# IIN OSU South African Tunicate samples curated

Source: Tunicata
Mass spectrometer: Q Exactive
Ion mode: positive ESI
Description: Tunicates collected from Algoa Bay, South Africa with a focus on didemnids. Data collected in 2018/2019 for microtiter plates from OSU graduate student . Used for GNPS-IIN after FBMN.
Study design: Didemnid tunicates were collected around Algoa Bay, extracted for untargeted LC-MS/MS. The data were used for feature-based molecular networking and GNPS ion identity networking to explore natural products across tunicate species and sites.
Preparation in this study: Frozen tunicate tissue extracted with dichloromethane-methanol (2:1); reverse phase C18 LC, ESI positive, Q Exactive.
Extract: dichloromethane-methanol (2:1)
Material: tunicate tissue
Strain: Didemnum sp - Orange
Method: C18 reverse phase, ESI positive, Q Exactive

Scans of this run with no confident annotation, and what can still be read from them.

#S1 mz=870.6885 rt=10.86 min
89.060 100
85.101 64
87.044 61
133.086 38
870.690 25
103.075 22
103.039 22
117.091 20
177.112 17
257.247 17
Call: Fragments with one fitting formula: 117.091 C6H13O2+, 103.075 C5H11O2+, 103.039 C4H7O3+, 89.060 C4H9O2+, 87.044 C4H7O2+, 85.101 C6H13+. Possible markers: 89.060 (polyethylene glycol unit).

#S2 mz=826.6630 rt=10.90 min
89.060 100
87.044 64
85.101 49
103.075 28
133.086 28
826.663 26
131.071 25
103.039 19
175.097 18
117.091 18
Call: Fragments with one fitting formula: 131.071 C6H11O3+, 103.075 C5H11O2+, 103.039 C4H7O3+, 89.060 C4H9O2+, 87.044 C4H7O2+, 85.101 C6H13+. Possible markers: 89.060 (polyethylene glycol unit).

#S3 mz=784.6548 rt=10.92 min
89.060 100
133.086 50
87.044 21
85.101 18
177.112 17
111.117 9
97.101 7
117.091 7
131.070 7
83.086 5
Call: Likely formula C42H86O11 ([M+NH4]+, ion C42H90NO11+). Estimated probability 0.88.
Ranked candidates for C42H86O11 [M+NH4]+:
  CCCCCCCCCCCCCCCCCCCCCCOCCOCCOCCOCCOCCOCCOCCOCCOCCOCCO, p=0.30
  CCCCCCCCCCCCCCCCCCCCOCC(C)OCC(C)OCCOCCOCCOCCOCCOCCOCCOCCO (in silico), p=0.03
  other, p=0.67
